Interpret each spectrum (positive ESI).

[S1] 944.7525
TOP	571.435 [C36H59O5+] 599.490 [C35H67O7+] 599.513 600.516 611.454 [C35H63O8+]
HIGH	531.410 [C33H55O5+] 572.433 [C35H58NO5+] 573.441 [C32H61O8+] 601.507 [C35H69O7+] 611.477 612.459 629.480 [C39H65O6+] 891.712 [C57H95O7+]
MID	109.100 133.100 147.119 [C11H15+] 149.134 [C11H17+] 175.146 241.197 [C18H25+] 257.192 [C18H25O+] 275.192 275.206 285.202 293.217 337.278 507.371 [C30H51O6+] 532.392 599.611 [C42H79O+] 617.516 [C39H69O5+] 627.464 [C39H63O6+] 628.475 631.485 [C35H67O9+] 873.678 [C53H93O9+] 892.698 892.729 [C53H98NO9+] 893.711
Assignment: The ion is C57H102NO9+. Class: Glycerolipids. A better scan would help confirm this. Eluted at 312 s. Collision energy 20.

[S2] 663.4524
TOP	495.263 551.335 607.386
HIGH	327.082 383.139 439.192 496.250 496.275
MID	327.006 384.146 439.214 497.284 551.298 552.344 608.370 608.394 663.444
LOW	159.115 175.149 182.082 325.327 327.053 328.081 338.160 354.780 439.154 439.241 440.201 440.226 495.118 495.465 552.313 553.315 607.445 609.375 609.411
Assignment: The ion is C42H64O4P+. A better scan would help confirm this. Eluted at 314 s. Collision energy 20.

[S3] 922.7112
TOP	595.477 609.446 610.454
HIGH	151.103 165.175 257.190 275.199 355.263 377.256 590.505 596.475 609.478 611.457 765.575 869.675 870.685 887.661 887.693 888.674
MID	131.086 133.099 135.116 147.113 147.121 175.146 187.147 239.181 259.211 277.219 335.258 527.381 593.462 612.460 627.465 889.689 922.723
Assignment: Fragments with one fitting formula: 147.113 C6H15N2O2+, 131.086 C10H11+. No formula scored well. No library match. Eluted at 314 s. Collision energy 20.

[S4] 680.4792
TOP	495.265 [C30H40O4P+] 663.453 [C42H64O4P+]
HIGH	439.197 496.265 551.308 551.331 [C34H48O4P+] 607.382 607.405
MID	327.068 383.127 383.148 440.203 440.381 552.326 [C33H47NO4P+] 608.393 [C37H55NO4P+] 608.421 [C38H59NO3P+] 664.457
LOW	203.182 328.089 333.172 337.263 375.711 384.138 [C21H23NO4P+] 385.141 495.204 496.359 497.251 497.268 498.270 500.006 551.372 [C35H52O3P+] 553.327 581.456 609.394 665.466 666.497
Assignment: Tentative composition C42H67NO4P+. Eluted at 315 s. Collision energy 20.

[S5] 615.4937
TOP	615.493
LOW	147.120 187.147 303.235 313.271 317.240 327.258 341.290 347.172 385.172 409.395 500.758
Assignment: The ion is C37H68NaO5+. Another ion of the same compound would help confirm this. Eluted at 318 s. Collision energy 20.

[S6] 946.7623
TOP	531.406 [C33H55O5+] 613.479
HIGH	175.145 491.381 531.433 532.411 533.419 [C33H57O5+] 599.486 [C35H67O7+] 599.512 600.499 [C38H66NO4+] 601.514 614.480 629.493 769.595 770.608 811.652 875.734 [C54H99O8+] 893.723 [C57H97O7+]
MID	133.102 [C10H13+] 277.207 277.219 [C18H29O2+] 337.272 491.335 507.370 [C30H51O6+] 533.438 600.539 [C39H70NO3+] 602.544 615.512 616.506 631.485 [C35H67O9+] 631.518 [C36H71O8+] 632.483 793.631 893.752 [C54H101O9+] 894.689 894.723 [C56H96NO7+]
Assignment: Tentative composition C57H104NO9+. A better scan would help confirm this. Eluted at 318 s. Collision energy 20.

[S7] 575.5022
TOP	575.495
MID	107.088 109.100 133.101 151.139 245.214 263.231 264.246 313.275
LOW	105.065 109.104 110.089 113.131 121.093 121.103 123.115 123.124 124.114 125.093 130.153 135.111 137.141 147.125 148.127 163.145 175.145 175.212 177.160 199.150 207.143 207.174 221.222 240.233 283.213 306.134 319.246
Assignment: Fragments with one fitting formula: 147.125 C5H15N4O+, 121.103 C9H13+, 105.065 C3H9N2O2+. No formula scored well. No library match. Eluted at 319 s. Collision energy 20.

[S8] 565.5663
TOP	282.280 [C18H36NO+] 310.307
HIGH	281.296 [C18H37N2+] 327.338 [C20H43N2O+] 565.562
MID	283.282 299.309 [C18H39N2O+] 309.321 309.335 311.314
LOW	200.100 284.280 299.295 [C19H39O2+] 300.306 310.247 311.363 328.337
Assignment: [M+H]+ of C36H72N2O2; a weak lead is N-[2-(hexadecanoylamino)ethyl]octadecanamide, CCCCCCCCCCCCCCCCCC(=O)NCCNC(=O)CCCCCCCCCCCCCCC or something close to it. A better scan would help confirm this. Eluted at 320 s. Collision energy 20.
Structure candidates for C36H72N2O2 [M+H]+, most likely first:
  N-[2-(hexadecanoylamino)ethyl]octadecanamide, CCCCCCCCCCCCCCCCCC(=O)NCCNC(=O)CCCCCCCCCCCCCCC: 0.60
  other: 0.40

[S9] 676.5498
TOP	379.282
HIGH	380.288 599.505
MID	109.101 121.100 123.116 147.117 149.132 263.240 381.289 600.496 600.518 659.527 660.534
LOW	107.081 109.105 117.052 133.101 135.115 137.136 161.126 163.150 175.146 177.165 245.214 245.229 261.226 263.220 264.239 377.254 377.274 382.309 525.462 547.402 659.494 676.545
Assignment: Tentative composition C41H74NO6+. A better scan would help confirm this. Eluted at 325 s. Collision energy 20.

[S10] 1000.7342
TOP	304.262 306.280 [C20H36NO+] 597.489 599.502
HIGH	307.282 598.492 600.505
MID	305.262 312.356 600.476
LOW	121.103 135.117 137.125 147.120 163.144 189.166 245.225 263.169 263.240 308.281 596.468 599.407 601.486 601.510 602.507
Assignment: Likely formula C59H102NO9P ([M+H]+, ion C59H103NO9P+). Eluted at 326 s. Collision energy 20.
Structure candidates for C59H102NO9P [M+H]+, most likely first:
  CCC=CCC=CCC=CCCCCCCCC(=O)OC(COC(=O)CCCCCCCC=CCC=CCCCCC)COP(=O)(O)OCCNC(=O)CCCCCCCC=CCC=CCCCCC: 0.12
  other: 0.88

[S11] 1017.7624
TOP	304.264 [C20H34NO+] 306.279 [C20H36NO+] 597.489 599.503
HIGH	598.490 600.506
MID	305.268 307.283
LOW	263.236 306.231 308.293 595.479 599.420 601.515 1000.726 1001.764
Assignment: Likely formula C59H102NO9P ([M+NH4]+, ion C59H106N2O9P+). Eluted at 326 s. Collision energy 20.
Structure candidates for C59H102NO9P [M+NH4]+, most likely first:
  CCC=CCC=CCC=CCCCCCCCC(=O)OCC(COP(=O)(O)OCCNC(=O)CCCCCCCC=CCC=CCCCCC)OC(=O)CCCCCCCC=CCC=CCCCCC: 0.23
  other: 0.77

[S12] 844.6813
TOP	659.601 664.618 682.634 [C42H84NO5+] 683.633 [C46H83O3+]
HIGH	280.267 [C18H34NO+] 660.605 664.645 [C46H82NO+] 665.631 [C46H81O2+]
MID	262.245 262.257 263.246 282.252 298.273 [C18H36NO2+] 384.395 426.386 628.614 646.620 [C42H80NO3+] 647.615 [C46H79O+] 648.595 [C41H78NO4+] 665.603 666.615
LOW	119.077 268.264 280.243 281.268 490.464 518.362 558.149 659.486 661.604 661.632 663.621 664.527 666.649 684.613 809.633
Assignment: Likely formula C48H93NO10 ([M+H]+, ion C48H94NO10+). Eluted at 330 s. Collision energy 20.

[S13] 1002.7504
TOP	306.280 [C20H36NO+] 599.503
HIGH	600.506
MID	307.282 308.295 [C20H38NO+] 601.516
LOW	123.117 263.233 263.244 304.252 307.299 597.492 597.591 598.493 599.398 599.444 601.492
Assignment: Likely formula C59H104NO9P ([M+H]+, ion C59H105NO9P+). Class: Glycerophospholipids. Eluted at 341 s. Collision energy 20.
Structure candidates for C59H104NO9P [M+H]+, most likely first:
  CCCCCC=CCC=CCCCCCCCC(=O)NCCOP(=O)(O)OCC(COC(=O)CCCCCCCC=CCC=CCCCCC)OC(=O)CCCCCCCC=CCC=CCCCCC: 0.30
  CCCC=CCC=CCCCCCCCC(=O)OCC(COP(=O)(O)OCCNC(=O)CCCCCCCC=CCC=CCCCCC)OC(=O)CCCCCCCCCC=CCC=CCCCCC: 0.06
  other: 0.64

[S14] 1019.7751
TOP	306.279 [C20H36NO+] 599.501
HIGH	307.283 600.505
MID	308.293 601.513
LOW	263.236 304.265 597.487 598.495 602.516 1002.748 1003.747 1004.765
Assignment: Likely formula C59H104NO9P ([M+NH4]+, ion C59H108N2O9P+). Class: Glycerophospholipids. Eluted at 341 s. Collision energy 20.
Structure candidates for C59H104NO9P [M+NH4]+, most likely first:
  CCCCCC=CCC=CCCCCCCCC(=O)NCCOP(=O)(O)OCC(COC(=O)CCCCCCCC=CCC=CCCCCC)OC(=O)CCCCCCCC=CCC=CCCCCC: 0.30
  CCCC=CCC=CCCCCCCCC(=O)OCC(COP(=O)(O)OCCNC(=O)CCCCCCCC=CCC=CCCCCC)OC(=O)CCCCCCCCCC=CCC=CCCCCC: 0.03
  CCCCCC=CCC=CCC=CCCCCCCC(=O)OCC(COP(=O)(O)OCCNC(=O)CCCCCCCC=CCC=CCCCCC)OC(=O)CCCCC=CCCCCCCCCC: 0.03
  other: 0.64

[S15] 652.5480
TOP	355.286 [C21H39O4+] 379.288 [C23H39O4+]
HIGH	380.279 [C22H38NO4+] 380.299 [C19H42NO6+] 575.486
MID	109.100 [C8H13+] 239.243 263.235 263.249 335.247 356.280 [C20H38NO4+] 356.296 [C24H38NO+] 382.294 [C22H40NO4+] 575.540 [C38H71O3+] 576.510
LOW	100.049 107.082 107.093 123.115 133.101 [C10H13+] 133.106 138.138 161.138 165.168 213.172 245.229 246.222 305.257 313.281 315.270 355.423 356.801 379.223 381.103 577.495 577.519
Assignment: Tentative composition C39H74NO6+. Eluted at 343 s. Collision energy 20.

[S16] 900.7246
TOP	573.485 [C37H65O4+] 587.457 609.450
HIGH	257.189 275.201 [C18H27O2+] 313.270 335.258 [C21H35O3+] 574.486 [C36H64NO4+] 588.472 589.485 [C37H65O5+] 610.466 [C35H64NO7+] 847.677 [C55H91O6+] 849.689 866.705
MID	121.102 [C9H13+] 149.095 159.119 [C12H15+] 161.132 [C12H17+] 163.146 173.136 261.225 [C18H29O+] 275.216 276.208 313.221 574.507 [C33H68NO6+] 587.492 [C34H67O7+] 589.310 592.409 610.436 [C34H60NO8+] 611.454 611.493 [C36H67O7+] 743.573 848.669 848.706 [C51H94NO8+] 865.660 900.715
Assignment: Tentative composition C55H98NO8+. A better scan would help confirm this. Eluted at 345 s. Collision energy 20.

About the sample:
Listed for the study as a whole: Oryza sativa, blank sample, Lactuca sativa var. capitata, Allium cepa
MS platform: Waters Xevo G2 Q-Tof
Sample metadata: biomaterial provider: National BioResource Project; strain: B01167; tissue: seed; organism: Glycine soja
Study: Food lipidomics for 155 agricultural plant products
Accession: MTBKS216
